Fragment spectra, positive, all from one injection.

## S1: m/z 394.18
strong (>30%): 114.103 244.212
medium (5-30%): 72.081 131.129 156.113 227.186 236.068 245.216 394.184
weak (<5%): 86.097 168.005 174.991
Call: By mass alone: 156.113 C7H14N3O+, 131.129 C5H15N4+, 114.103 C5H12N3+. Observed at 5.0 min.

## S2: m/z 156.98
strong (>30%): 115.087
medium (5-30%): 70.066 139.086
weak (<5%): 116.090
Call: No confident match or formula. Observed at 5.0 min.

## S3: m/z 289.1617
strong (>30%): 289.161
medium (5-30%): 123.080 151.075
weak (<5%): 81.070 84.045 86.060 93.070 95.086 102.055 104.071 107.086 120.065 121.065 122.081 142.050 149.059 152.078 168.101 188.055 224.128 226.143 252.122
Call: By mass alone: 123.080 C8H11O+, 122.081 C4H12NO3+, 121.065 C8H9O+, 107.086 C8H11+, 104.071 C4H10NO2+, 102.055 C4H8NO2+, 95.086 C7H11+, 93.070 C7H9+, 84.045 C4H6NO+. Observed at 5.1 min.

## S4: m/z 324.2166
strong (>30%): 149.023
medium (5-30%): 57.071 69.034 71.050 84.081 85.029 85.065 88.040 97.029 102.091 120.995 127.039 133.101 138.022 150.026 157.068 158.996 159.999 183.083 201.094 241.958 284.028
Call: By mass alone: 133.101 C10H13+, 127.039 C6H7O3+, 102.091 C5H12NO+, 97.029 C5H5O2+, 88.040 C3H6NO2+, 85.065 C5H9O+, 85.029 C4H5O2+. Observed at 5.0 min.

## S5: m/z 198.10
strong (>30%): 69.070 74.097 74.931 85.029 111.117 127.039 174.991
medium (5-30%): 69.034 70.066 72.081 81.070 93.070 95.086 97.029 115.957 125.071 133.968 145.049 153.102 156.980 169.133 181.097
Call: By mass alone: 153.102 C8H13N2O+, 127.039 C6H7O3+, 125.071 C6H9N2O+, 95.086 C7H11+, 93.070 C7H9+. Observed at 5.0 min.

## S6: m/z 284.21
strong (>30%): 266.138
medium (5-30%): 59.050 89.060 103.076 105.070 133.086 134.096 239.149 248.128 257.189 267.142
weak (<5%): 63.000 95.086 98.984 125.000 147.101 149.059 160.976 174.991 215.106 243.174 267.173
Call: By mass alone: 134.096 C9H12N+, 105.070 C8H9+. Observed at 4.9 min.

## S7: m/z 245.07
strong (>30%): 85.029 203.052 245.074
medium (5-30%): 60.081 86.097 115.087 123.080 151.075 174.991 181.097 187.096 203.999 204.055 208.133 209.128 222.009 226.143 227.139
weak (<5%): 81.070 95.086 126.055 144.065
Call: By mass alone: 151.075 C9H11O2+, 123.080 C8H11O+, 115.087 C5H11N2O+. Observed at 5.0 min.

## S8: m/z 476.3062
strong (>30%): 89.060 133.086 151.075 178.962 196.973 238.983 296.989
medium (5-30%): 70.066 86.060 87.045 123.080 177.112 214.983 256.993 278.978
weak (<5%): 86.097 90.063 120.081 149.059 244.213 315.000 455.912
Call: By mass alone: 133.086 C6H13O3+, 123.080 C8H11O+, 89.060 C4H9O2+. Observed at 5.0 min.

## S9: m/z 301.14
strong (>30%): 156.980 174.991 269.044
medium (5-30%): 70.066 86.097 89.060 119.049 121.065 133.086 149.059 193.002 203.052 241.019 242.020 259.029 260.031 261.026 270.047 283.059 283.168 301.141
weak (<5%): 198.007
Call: By mass alone: 133.086 C6H13O3+, 121.065 C8H9O+, 89.060 C4H9O2+. Observed at 5.0 min.

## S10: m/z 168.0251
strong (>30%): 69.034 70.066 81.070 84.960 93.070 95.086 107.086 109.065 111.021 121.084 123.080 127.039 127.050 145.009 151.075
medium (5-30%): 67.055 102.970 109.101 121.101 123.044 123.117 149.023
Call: By mass alone: 123.044 C7H7O2+. Observed at 5.0 min.

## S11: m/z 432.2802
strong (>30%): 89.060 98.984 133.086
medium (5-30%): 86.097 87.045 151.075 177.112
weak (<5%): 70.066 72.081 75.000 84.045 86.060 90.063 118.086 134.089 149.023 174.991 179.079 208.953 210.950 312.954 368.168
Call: By mass alone: 151.075 C9H11O2+, 133.086 C6H13O3+. Observed at 5.0 min.

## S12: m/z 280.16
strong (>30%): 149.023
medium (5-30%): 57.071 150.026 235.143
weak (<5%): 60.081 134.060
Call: No confident match or formula. Observed at 5.1 min.

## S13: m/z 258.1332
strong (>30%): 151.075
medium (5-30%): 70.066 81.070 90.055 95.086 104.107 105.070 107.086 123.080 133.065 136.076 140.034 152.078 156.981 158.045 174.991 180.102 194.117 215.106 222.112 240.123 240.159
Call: By mass alone: 158.045 C6H8NO4+, 151.075 C9H11O2+, 140.034 C6H6NO3+, 136.076 C8H10NO+, 123.080 C8H11O+, 107.086 C8H11+, 105.070 C8H9+, 104.107 C5H14NO+, 95.086 C7H11+. Observed at 5.0 min.

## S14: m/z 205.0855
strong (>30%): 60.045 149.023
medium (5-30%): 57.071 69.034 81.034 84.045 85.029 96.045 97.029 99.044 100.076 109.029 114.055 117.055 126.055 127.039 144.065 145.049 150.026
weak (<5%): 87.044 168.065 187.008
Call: By mass alone: 127.039 C6H7O3+, 109.029 C6H5O2+, 100.076 C5H10NO+, 99.044 C5H7O2+, 97.029 C5H5O2+, 96.045 C5H6NO+. Observed at 5.1 min.

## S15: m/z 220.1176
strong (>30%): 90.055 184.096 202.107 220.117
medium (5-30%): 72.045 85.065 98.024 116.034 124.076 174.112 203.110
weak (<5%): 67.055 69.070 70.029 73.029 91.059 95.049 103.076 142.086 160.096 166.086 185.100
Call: By mass alone: 174.112 C8H16NO3+, 116.034 C4H6NO3+. Observed at 5.0 min.

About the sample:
Sample origin: Aspergillus wentii
MS platform: Q Exactive
Study design: Fungal artificial chromosome mass spectrometry (FAC-MS) study in which Aspergillus species extracts are used to detect metabolites from heterologously expressed biosynthetic gene clusters. Runs cover A. aculeatus, A. terreus and A. wentii, four each.
Title: FAC-MS A terreus
